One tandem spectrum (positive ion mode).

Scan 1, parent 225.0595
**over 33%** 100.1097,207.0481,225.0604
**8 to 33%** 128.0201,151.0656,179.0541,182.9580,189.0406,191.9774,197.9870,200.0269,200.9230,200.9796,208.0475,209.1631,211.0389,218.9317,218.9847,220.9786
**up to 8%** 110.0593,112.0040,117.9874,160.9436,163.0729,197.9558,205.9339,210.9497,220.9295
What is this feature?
Losses from the precursor: H2O to 207.0481, CH2O2 to 179.0541. No confident formula. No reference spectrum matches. It comes off at 0.3 min.

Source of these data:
Study organism: Sediment community
Acquired on: maXis
Method: maXis
Extract: ethyl acetate
Material: sediment extract
Data set: Standards and Controls Relating to Belizean Sediment Metabolome Analysis
Tags: Sediment metabolome
Accession: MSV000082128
